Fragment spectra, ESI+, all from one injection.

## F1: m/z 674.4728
81.070,33 (C6H9+)
83.086,22 (C6H11+)
85.065,13 (C5H9O+)
85.101,32 (C6H13+)
87.044,17 (C4H7O2+)
89.060,100 (C4H9O2+)
93.070,21 (C7H9+)
95.086,39 (C7H11+)
97.101,31 (C7H13+)
105.070,12 (C8H9+)
107.049,13 (C7H7O+)
107.085,32 (C8H11+)
109.101,28 (C8H13+)
117.091,26 (C6H13O2+)
119.086,17 (C9H11+)
121.101,20
123.081,13
123.117,14 (C9H15+)
125.096,34
133.086,34 (C6H13O3+)
135.117,13 (C10H15+)
137.133,26 (C10H17+)
145.101,13 (C11H13+)
147.117,21 (C11H15+)
149.096,14 (C10H13O+)
159.117,13 (C12H15+)
177.113,13 (C8H17O4+)
189.112,26 (C9H17O4+)
205.122,13 (C13H17O2+)
227.127,34
283.264,18 (C18H35O2+)
323.113,14 (C16H19O7+)
369.231,14 (C23H31NO3+•)
433.311,15
451.324,17
639.433,13 (C32H63O12+ (loss of H2O + NH3))
Annotation: Ion formula probably C32H68NO13+. The call may need more than this one scan. Estimated probability 0.55. Observed at 427 s.
Chance of each structure for C32H64O13 [M+NH4]+: 0.28 CCCCCCCCCCOCCOCCOCCOCCOCCOCCOCCOCCOCCOCCOCC(=O)O; 0.72 none of these

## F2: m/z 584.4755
83.086,4 (C6H11+)
85.101,45 (C6H13+)
87.044,11 (C4H7O2+)
87.081,3
89.060,100 (C4H9O2+)
97.101,9 (C7H13+)
99.117,6 (C7H15+)
111.117,6 (C8H15+)
113.133,4
117.091,15 (C6H13O2+)
129.091,2
131.107,5 (C7H15O2+)
133.086,16 (C6H13O3+)
161.117,4 (C8H17O3+)
169.195,4
177.112,11 (C8H17O4+)
213.222,4 (C14H29O+)
257.248,19 (C16H33O2+)
301.274,7 (C18H37O3+)
567.448,2
Annotation: [M+NH4]+ of C30H62O9; a weak lead is CCCCCCCCOCCOCCOCCOCCOCCOCCOCCOCCOCCCCCC or something close to it. Likely class: Organooxygen compounds. Estimated probability 0.52. Observed at 423 s.

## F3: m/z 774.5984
81.070,7 (C6H9+)
83.086,4 (C6H11+)
85.065,4 (C5H9O+)
85.101,48 (C6H13+)
87.044,21 (C4H7O2+)
89.060,100 (C4H9O2+)
93.070,6 (C7H9+)
95.049,4
95.086,9 (C7H11+)
97.065,3
97.101,13 (C7H13+)
99.117,4
107.086,8 (C8H11+)
109.101,9 (C8H13+)
111.081,3
111.118,5 (C8H15+)
113.133,6 (C8H17+)
117.091,30 (C6H13O2+)
119.086,4
121.066,3
125.096,9
131.070,5 (C6H11O3+)
133.086,26 (C6H13O3+)
133.102,6 (C10H13+)
149.096,4 (C10H13O+)
161.117,6 (C8H17O3+)
169.196,3
173.117,4 (C9H17O3+)
177.112,13 (C8H17O4+)
184.074,5
221.139,3
227.128,8 (C12H19O4+)
257.248,11 (C16H33O2+)
293.212,3
301.274,8 (C18H37O3+)
619.177,3
Annotation: Ion formula probably C39H84NO13+. This ion alone may not settle the call. Estimated probability 0.62. Observed at 430 s.

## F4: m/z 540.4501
83.086,7 (C6H11+)
85.101,65 (C6H13+)
87.044,13 (C4H7O2+)
87.081,5 (C5H11O+)
89.060,100
97.101,17 (C7H13+)
99.117,9 (C7H15+)
103.076,2
111.117,11 (C8H15+)
113.133,6 (C8H17+)
117.091,24 (C6H13O2+)
127.148,3
129.091,2
131.107,7 (C7H15O2+)
133.086,24
135.102,3
161.118,3
169.195,8 (C12H25+)
175.133,6 (C9H19O3+)
177.112,9
213.222,11 (C14H29O+)
221.139,6
257.248,16 (C16H33O2+)
279.181,2
301.274,27
523.422,6 (C28H59O8+ (loss of NH3))
Annotation: [M+NH4]+ of C28H58O8; a weak lead is CCCCCCCCCCCCCCOCCOCCOCCOCCOCCOCCOCCO or something close to it. Likely class: Organooxygen compounds. Estimated probability 0.52. Observed at 425 s.
Chance of each structure for C28H58O8 [M+NH4]+: 0.16 CCCCCCCCCCCCCCOCCOCCOCCOCCOCCOCCOCCO; 0.06 CCCCCCCCCCCCOCC(C)OCC(C)OCCOCCOCCOCCOCCO; 0.78 none of these

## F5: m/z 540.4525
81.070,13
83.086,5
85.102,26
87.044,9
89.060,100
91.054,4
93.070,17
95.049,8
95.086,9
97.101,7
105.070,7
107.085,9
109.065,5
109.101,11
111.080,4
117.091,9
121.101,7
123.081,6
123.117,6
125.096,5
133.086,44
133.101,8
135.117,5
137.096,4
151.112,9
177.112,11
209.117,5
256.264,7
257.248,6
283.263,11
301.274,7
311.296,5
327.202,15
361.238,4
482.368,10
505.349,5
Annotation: Low-mass fragments fit 151.112 C10H15O+, 133.101 C10H13+, 133.086 C6H13O3+, 123.117 C9H15+, 117.091 C6H13O2+, 109.101 C8H13+, 107.085 C8H11+, 105.070 C8H9+, 97.101 C7H13+, 95.086 C7H11+, 95.049 C6H7O+, 93.070 C7H9+, 89.060 C4H9O2+, 87.044 C4H7O2+, 85.102 C6H13+, 81.070 C6H9+. Commonly read as 133.086 (polyethylene glycol unit), 89.060 (polyethylene glycol unit), though other structures fit. Observed at 428 s.

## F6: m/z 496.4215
83.086,3
85.101,19 (C6H13+)
87.044,4
89.060,100
97.101,4
111.117,2
117.091,2
133.086,42
177.112,12
283.175,11 (C12H27O7+)
283.263,2
285.279,5
329.305,2
479.395,18 (C26H55O7+ (loss of NH3))
Annotation: [M+NH4]+ of C26H54O7; a weak lead is 3,6,9,12,15,18-Hexaoxadotriacontan-1-ol, CCCCCCCCCCCCCCOCCOCCOCCOCCOCCOCCO or something close to it. Estimated probability 0.59. Observed at 436 s.
Chance of each structure for C26H54O7 [M+NH4]+: 0.59 3,6,9,12,15,18-Hexaoxadotriacontan-1-ol, CCCCCCCCCCCCCCOCCOCCOCCOCCOCCOCCO; 0.41 none of these

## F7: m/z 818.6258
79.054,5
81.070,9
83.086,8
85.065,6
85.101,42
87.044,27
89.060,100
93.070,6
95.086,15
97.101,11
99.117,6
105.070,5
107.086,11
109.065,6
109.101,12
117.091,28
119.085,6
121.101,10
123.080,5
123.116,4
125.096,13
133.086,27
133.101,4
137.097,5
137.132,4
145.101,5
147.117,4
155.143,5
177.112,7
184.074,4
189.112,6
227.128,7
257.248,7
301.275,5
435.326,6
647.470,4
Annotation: Low-mass fragments fit 155.143 C10H19O+, 145.101 C11H13+, 119.085 C9H11+, 117.091 C6H13O2+, 109.101 C8H13+, 109.065 C7H9O+, 107.086 C8H11+, 105.070 C8H9+, 99.117 C7H15+, 97.101 C7H13+, 95.086 C7H11+, 93.070 C7H9+, 89.060 C4H9O2+, 87.044 C4H7O2+, 85.101 C6H13+, 85.065 C5H9O+, 83.086 C6H11+, 81.070 C6H9+, 79.054 C6H7+. Commonly read as 89.060 (polyethylene glycol unit), though other structures fit. Observed at 428 s.

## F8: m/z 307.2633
79.054,13 (C6H7+)
81.070,100 (C6H9+)
83.086,8 (C6H11+)
91.054,6 (C7H7+)
93.070,18 (C7H9+)
95.086,88 (C7H11+)
97.065,5 (C6H9O+)
97.101,6 (C7H13+)
105.070,8 (C8H9+)
107.086,16 (C8H11+)
109.101,45 (C8H13+)
119.086,8 (C9H11+)
121.101,22
123.080,4
123.117,22 (C9H15+)
131.086,13 (C10H11+)
133.101,9 (C10H13+)
135.117,11 (C10H15+)
137.133,12 (C10H17+)
145.101,6 (C11H13+)
147.117,8 (C11H15+)
149.096,5 (C10H13O+)
149.133,10 (C11H17+)
151.148,4 (C11H19+)
159.117,11 (C12H15+)
161.132,7 (C12H17+)
163.148,7 (C12H19+)
173.133,9
177.127,5 (C12H17O+)
177.164,5 (C13H21+)
187.149,6
243.211,12 (C18H27+ (loss of C2H8O2))
261.222,13 (C18H29O+ (loss of C2H6O))
279.159,5
297.169,5
307.262,20 (C20H35O2+ (precursor))
Annotation: Likely formula C20H34O2 ([M+H]+, ion C20H35O2+). Likely class: Fatty Acyls. Estimated probability 0.97. Observed at 428 s.

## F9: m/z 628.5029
83.086,5 (C6H11+)
85.101,19 (C6H13+)
87.044,7 (C4H7O2+)
89.060,100 (C4H9O2+)
97.101,5 (C7H13+)
111.117,3
117.091,6 (C6H13O2+)
133.086,47 (C6H13O3+)
177.112,13 (C8H17O4+)
221.139,2
285.279,5 (C18H37O2+)
329.305,3
415.253,3
611.472,7 (C32H67O10+ (loss of NH3))
628.510,3
Annotation: [M+NH4]+ of C32H66O10; a weak lead is CCCCCCCCCCCCCCOCCOCCOCCOCCOCCOCCOCCOCCOCCO or something close to it. Likely class: Organooxygen compounds. Estimated probability 0.52. Observed at 432 s.

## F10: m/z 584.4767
79.055,10 (C6H7+)
81.070,22 (C6H9+)
83.086,12 (C6H11+)
85.102,15 (C6H13+)
89.060,100 (C4H9O2+)
93.070,11 (C7H9+)
95.086,21 (C7H11+)
97.065,8 (C6H9O+)
97.102,8 (C7H13+)
99.044,7 (C5H7O2+)
107.086,15 (C8H11+)
109.065,8 (C7H9O+)
109.101,17 (C8H13+)
111.081,8 (C7H11O+)
119.085,12 (C9H11+)
121.101,13
123.080,10
125.060,9 (C7H9O2+)
133.086,40 (C6H13O3+)
133.101,14 (C10H13+)
135.081,7
135.117,7 (C10H15+)
137.096,9 (C9H13O+)
147.117,9 (C11H15+)
149.096,11 (C10H13O+)
151.112,16 (C10H15O+)
153.091,14 (C9H13O2+)
159.117,12 (C12H15+)
167.107,18 (C10H15O2+)
177.113,13 (C8H17O4+)
183.102,15 (C10H15O3+)
195.102,19 (C11H15O3+)
227.201,8 (C14H27O2+)
277.181,12 (C17H25O3+)
295.190,7 (C17H27O4+)
371.229,8 (C16H35O9+)
Annotation: Ion formula probably C30H66NO9+. A better scan would help confirm this. Estimated probability 0.68. Observed at 436 s.

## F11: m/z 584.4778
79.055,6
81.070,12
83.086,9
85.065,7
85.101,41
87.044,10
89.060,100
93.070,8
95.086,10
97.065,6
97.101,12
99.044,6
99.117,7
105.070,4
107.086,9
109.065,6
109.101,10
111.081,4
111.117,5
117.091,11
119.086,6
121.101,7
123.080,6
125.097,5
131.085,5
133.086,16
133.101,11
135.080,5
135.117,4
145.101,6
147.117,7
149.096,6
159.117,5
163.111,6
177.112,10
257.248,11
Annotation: Low-mass fragments fit 149.096 C10H13O+, 147.117 C11H15+, 145.101 C11H13+, 133.101 C10H13+, 133.086 C6H13O3+, 131.085 C10H11+, 119.086 C9H11+, 117.091 C6H13O2+, 109.101 C8H13+, 109.065 C7H9O+, 107.086 C8H11+, 99.117 C7H15+, 99.044 C5H7O2+, 97.101 C7H13+, 97.065 C6H9O+, 95.086 C7H11+, 93.070 C7H9+, 89.060 C4H9O2+, 87.044 C4H7O2+, 85.101 C6H13+, 85.065 C5H9O+, 83.086 C6H11+, 81.070 C6H9+, 79.055 C6H7+. Commonly read as 133.086 (polyethylene glycol unit), 89.060 (polyethylene glycol unit), though other structures fit. Observed at 426 s.

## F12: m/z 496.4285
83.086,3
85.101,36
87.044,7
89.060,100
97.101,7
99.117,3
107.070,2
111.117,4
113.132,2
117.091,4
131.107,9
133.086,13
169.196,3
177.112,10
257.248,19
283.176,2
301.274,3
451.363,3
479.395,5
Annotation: Low-mass fragments fit 133.086 C6H13O3+, 131.107 C7H15O2+, 97.101 C7H13+, 89.060 C4H9O2+, 87.044 C4H7O2+, 85.101 C6H13+. Commonly read as 89.060 (polyethylene glycol unit), though other structures fit. Observed at 426 s.

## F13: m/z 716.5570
81.070,4
83.086,7 (C6H11+)
85.101,21 (C6H13+)
87.044,11 (C4H7O2+)
89.060,100 (C4H9O2+)
93.070,3
95.086,8 (C7H11+)
97.101,8 (C7H13+)
99.117,3
105.070,3
107.085,5 (C8H11+)
109.065,3
109.101,4 (C8H13+)
111.081,3
111.117,2
117.091,9 (C6H13O2+)
119.086,2
121.101,4
123.081,2
125.096,4
131.086,3
133.086,45 (C6H13O3+)
149.096,2
151.112,3
161.117,2
177.112,11 (C8H17O4+)
177.126,2
221.139,2
227.128,5 (C12H19O4+)
283.176,2
285.279,5 (C18H37O2+)
329.305,3
533.380,3
699.530,6
Annotation: [M+NH4]+ of C36H74O12; a weak lead is CCCCCCCCCCCCCCOCCOCCOCCOCCOCCOCCOCCOCCOCCOCCOCCO or something close to it. Likely class: Organooxygen compounds. Estimated probability 0.67. Observed at 430 s.
Chance of each structure for C36H74O12 [M+NH4]+: 0.67 CCCCCCCCCCCCCCOCCOCCOCCOCCOCCOCCOCCOCCOCCOCCOCCO; 0.33 none of these

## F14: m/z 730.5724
81.070,4 (C6H9+)
83.086,9 (C6H11+)
85.065,4
85.101,49 (C6H13+)
87.044,19 (C4H7O2+)
89.060,100 (C4H9O2+)
93.070,3
95.049,3
95.086,6 (C7H11+)
97.101,14 (C7H13+)
99.117,5 (C7H15+)
107.086,5 (C8H11+)
109.101,3
111.117,7 (C8H15+)
113.132,3
117.091,24 (C6H13O2+)
119.086,3
123.081,2
125.096,5
127.148,3
129.091,4 (C7H13O2+)
131.070,3
133.086,22 (C6H13O3+)
135.102,3
135.117,3
149.096,3
161.117,6 (C8H17O3+)
169.195,3
177.113,13 (C8H17O4+)
189.112,3
213.221,4 (C14H29O+)
227.128,4 (C12H19O4+)
257.248,10 (C16H33O2+)
301.274,8 (C18H37O3+)
447.347,3
550.483,2
Annotation: [M+NH4]+ of C37H76O12; a weak lead is CCCCCCCCCCCCCCCOCCOCCOCCOCCOCCOCCOCCOCCOCCOCCOCCO or something close to it. A better scan would help confirm this. Estimated probability 0.51. Observed at 433 s.
Chance of each structure for C37H76O12 [M+NH4]+: 0.30 CCCCCCCCCCCCCCCOCCOCCOCCOCCOCCOCCOCCOCCOCCOCCOCCO; 0.70 none of these

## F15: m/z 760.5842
81.070,5 (C6H9+)
83.086,5 (C6H11+)
85.101,19 (C6H13+)
87.044,15 (C4H7O2+)
89.060,100
95.086,5 (C7H11+)
97.101,7 (C7H13+)
107.086,4
109.065,4
109.101,4 (C8H13+)
111.081,2
111.117,4
115.076,2
117.091,8 (C6H13O2+)
119.086,2
125.096,3
131.070,3
133.086,46
145.101,2
167.107,2
177.112,13
189.113,3
285.279,4
329.305,2
743.550,3
Annotation: Ion formula probably C42H83NO8P+. A better scan would help confirm this. Estimated probability 0.73. Observed at 428 s.
Chance of each structure for C42H79O8P [M+NH4]+: 0.09 CCCCCCCCC=CCCCCCCCC(=O)OCC(COP(=O)(O)OCCC)OC(=O)CCCCCCCC=CCCCCCCCC; 0.06 CCCCCCCCCC=CCCCCCCCC(=O)OCC(COP(=O)(O)OC)OC(=O)CCCCCCCC=CCCCCCCCCC; 0.85 none of these

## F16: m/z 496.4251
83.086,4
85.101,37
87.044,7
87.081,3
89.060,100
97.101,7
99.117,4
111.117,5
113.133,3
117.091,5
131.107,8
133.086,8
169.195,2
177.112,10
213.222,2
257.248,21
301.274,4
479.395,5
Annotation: Low-mass fragments fit 133.086 C6H13O3+, 131.107 C7H15O2+, 97.101 C7H13+, 89.060 C4H9O2+, 87.044 C4H7O2+, 85.101 C6H13+. Commonly read as 89.060 (polyethylene glycol unit), though other structures fit. Observed at 427 s.

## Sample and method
Study organism: Homo sapiens
Acquired on: Q Exactive
Sample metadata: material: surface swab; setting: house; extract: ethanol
Project: Homechem LCMS data
Tags: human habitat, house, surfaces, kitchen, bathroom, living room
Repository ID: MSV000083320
